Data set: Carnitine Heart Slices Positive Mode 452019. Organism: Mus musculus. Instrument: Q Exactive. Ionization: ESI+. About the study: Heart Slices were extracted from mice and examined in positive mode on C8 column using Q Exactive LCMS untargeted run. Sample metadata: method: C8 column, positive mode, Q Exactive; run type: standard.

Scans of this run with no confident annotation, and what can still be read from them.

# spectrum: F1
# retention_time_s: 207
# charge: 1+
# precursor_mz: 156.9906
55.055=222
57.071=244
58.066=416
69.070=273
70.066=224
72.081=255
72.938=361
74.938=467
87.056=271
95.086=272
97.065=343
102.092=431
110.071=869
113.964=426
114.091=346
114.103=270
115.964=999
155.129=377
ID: Unknown.

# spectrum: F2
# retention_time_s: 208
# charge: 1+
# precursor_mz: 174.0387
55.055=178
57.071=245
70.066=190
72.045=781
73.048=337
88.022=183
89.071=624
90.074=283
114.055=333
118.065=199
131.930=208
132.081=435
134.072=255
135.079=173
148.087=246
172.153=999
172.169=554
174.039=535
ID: Best ion formula, uncertain: C5H5N5NaO+. Another ion of the same compound would help confirm this. Much of the strong signal is not assigned to this ion.

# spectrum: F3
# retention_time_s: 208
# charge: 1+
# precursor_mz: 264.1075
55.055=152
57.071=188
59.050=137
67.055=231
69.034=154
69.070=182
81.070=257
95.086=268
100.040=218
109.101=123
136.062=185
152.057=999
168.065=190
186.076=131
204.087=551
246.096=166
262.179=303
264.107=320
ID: Best ion formula, uncertain: C10H18NO7+. This spectrum alone may not be enough to confirm it.
Peak formulas, by exact mass: 55.055 C4H7+; 57.071 C4H9+; 59.050 C3H7O+; 67.055 C5H7+; 69.034 C4H5O+; 69.070 C5H9+; 81.070 C6H9+; 95.086 C7H11+; 100.040 C4H6NO2+; 109.101 C8H13+; 168.065 C8H10NO3+ (C2H8O4 lost); 186.076 C8H12NO4+ (C2H6O3 lost); 204.087 C8H14NO5+ (C2H4O2 lost); 264.107 C10H18NO7+ precursor

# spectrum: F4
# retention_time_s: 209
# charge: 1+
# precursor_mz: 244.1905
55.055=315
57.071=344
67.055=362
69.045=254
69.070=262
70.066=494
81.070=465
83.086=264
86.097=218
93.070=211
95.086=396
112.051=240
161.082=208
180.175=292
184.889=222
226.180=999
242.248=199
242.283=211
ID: Likely formula C13H25NO3 ([M+H]+, ion C13H26NO3+).
Peak formulas, by exact mass: 55.055 C4H7+; 57.071 C4H9+; 67.055 C5H7+; 69.070 C5H9+; 70.066 C4H8N+; 81.070 C6H9+; 83.086 C6H11+; 86.097 C5H12N+; 93.070 C7H9+; 95.086 C7H11+; 180.175 C12H22N+ (CH2O2 + H2O lost); 226.180 C13H24NO2+ (H2O lost)

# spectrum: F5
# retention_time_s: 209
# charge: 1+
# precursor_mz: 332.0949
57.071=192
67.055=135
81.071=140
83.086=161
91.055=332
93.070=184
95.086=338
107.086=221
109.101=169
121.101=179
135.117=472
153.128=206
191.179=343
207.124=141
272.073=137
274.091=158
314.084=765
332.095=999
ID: Best ion formula, uncertain: C11H19NNaO9+. This spectrum alone may not be enough to confirm it.
Peak formulas, by exact mass: 57.071 C4H9+; 67.055 C5H7+; 81.071 C6H9+; 83.086 C6H11+; 91.055 C7H7+; 93.070 C7H9+; 95.086 C7H11+; 107.086 C8H11+; 109.101 C8H13+; 121.101 C9H13+; 207.124 C9H19O5+; 274.091 C11H16NO7+ (H3NaO2 lost); 314.084 C11H17NNaO8+ (H2O lost); 332.095 C11H19NNaO9+ precursor
Chance of each structure for C11H19NO9 [M+Na]+: N-acetylneuraminate, CC(=O)NC1C(O)CC(O)(C(=O)O)OC1C(O)C(O)CO (24%); CC(O)C(O)C1OC(O)(C(=O)O)CC(O)C1NC(=O)CO (4%); not listed (72%)

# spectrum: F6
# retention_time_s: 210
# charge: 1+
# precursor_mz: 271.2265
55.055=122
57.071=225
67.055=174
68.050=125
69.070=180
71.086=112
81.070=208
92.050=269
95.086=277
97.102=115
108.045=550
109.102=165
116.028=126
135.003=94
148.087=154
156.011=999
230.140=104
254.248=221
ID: Composition C16H31O3+; not identified further. A better scan would help confirm this.

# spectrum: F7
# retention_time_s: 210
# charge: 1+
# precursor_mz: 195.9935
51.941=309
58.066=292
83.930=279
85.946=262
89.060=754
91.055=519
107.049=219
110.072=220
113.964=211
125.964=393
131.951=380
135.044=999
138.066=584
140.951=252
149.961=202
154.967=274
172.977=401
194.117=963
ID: Likely inorganic or metal-containing ion.

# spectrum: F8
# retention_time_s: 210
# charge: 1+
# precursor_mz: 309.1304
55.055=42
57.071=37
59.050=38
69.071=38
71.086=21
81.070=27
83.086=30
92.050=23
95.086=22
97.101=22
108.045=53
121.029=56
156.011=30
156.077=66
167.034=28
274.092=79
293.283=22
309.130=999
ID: Likely formula C14H22O6 ([M+Na]+, ion C14H22NaO6+). Another ion of the same compound would help confirm this.
Peak formulas, by exact mass: 55.055 C4H7+; 57.071 C4H9+; 59.050 C3H7O+; 69.071 C5H9+; 71.086 C5H11+; 81.070 C6H9+; 83.086 C6H11+; 95.086 C7H11+; 97.101 C7H13+; 121.029 C7H5O2+; 167.034 C8H7O4+; 309.130 C14H22NaO6+ precursor

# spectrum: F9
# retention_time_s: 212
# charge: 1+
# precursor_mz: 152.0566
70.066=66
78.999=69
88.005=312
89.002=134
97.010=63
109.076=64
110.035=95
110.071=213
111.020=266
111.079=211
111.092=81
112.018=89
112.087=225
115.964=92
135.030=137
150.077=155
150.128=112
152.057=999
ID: Best ion formula, uncertain: C5H6N5O+.

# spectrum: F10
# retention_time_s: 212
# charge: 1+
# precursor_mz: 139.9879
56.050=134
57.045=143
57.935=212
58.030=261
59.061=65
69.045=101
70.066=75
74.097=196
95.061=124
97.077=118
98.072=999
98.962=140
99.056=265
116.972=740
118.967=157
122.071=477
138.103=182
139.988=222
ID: No confident match or formula.

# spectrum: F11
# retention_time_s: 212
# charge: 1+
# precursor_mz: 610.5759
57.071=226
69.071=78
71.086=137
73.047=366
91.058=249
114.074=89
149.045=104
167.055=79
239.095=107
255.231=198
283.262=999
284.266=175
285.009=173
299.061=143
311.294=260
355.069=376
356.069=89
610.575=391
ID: Likely formula C38H72O4 ([M+NH4]+, ion C38H76NO4+).
Peak formulas, by exact mass: 57.071 C4H9+; 69.071 C5H9+; 71.086 C5H11+; 255.231 C16H31O2+; 283.262 C18H35O2+; 311.294 C20H39O2+; 610.575 C38H76NO4+ precursor

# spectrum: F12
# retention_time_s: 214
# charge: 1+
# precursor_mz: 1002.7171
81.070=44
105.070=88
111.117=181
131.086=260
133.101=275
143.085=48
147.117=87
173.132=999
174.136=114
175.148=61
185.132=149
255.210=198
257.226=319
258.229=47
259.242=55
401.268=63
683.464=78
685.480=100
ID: By mass alone: 173.132 C13H17+, 147.117 C11H15+, 133.101 C10H13+, 131.086 C10H11+, 111.117 C8H15+, 105.070 C8H9+.

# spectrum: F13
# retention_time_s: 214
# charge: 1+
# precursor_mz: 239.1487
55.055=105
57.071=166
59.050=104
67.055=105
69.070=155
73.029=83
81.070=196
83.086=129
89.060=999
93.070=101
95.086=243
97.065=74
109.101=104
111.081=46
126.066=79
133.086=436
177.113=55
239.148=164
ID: [M+H]+ of C10H22O6, probably pentaethylene glycol, OCCOCCOCCOCCOCCO.
Peak formulas, by exact mass: 55.055 C4H7+; 57.071 C4H9+; 59.050 C3H7O+; 67.055 C5H7+; 69.070 C5H9+; 73.029 C3H5O2+; 81.070 C6H9+; 83.086 C6H11+; 89.060 C4H9O2+ from *CCOCCO; 93.070 C7H9+; 95.086 C7H11+; 97.065 C6H9O+; 109.101 C8H13+; 111.081 C7H11O+; 133.086 C6H13O3+ from *CCOCCOCCO; 239.148 C10H23O6+ precursor
Chance of each structure for C10H22O6 [M+H]+: pentaethylene glycol, OCCOCCOCCOCCOCCO (75%); not listed (25%)

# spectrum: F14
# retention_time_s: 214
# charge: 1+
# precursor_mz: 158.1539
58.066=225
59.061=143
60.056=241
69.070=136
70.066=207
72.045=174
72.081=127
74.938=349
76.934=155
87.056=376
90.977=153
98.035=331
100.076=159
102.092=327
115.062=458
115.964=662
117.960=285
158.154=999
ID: Likely formula C9H19NO ([M+H]+, ion C9H20NO+).

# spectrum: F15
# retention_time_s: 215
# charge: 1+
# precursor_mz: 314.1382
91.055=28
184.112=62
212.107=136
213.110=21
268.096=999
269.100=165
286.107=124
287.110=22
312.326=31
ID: [M+H]+ of C18H19NO4, probably Coumarin 314, CCOC(=O)c1cc2cc3c4c(c2oc1=O)CCCN4CCC3.
Peak formulas, by exact mass: 184.112 C13H14N+; 212.107 C14H14NO+; 268.096 C16H14NO3+ (C2H6O lost); 286.107 C16H16NO4+ (C2H4 lost)
Chance of each structure for C18H19NO4 [M+H]+: Coumarin 314, CCOC(=O)c1cc2cc3c4c(c2oc1=O)CCCN4CCC3 (89%); not listed (11%)
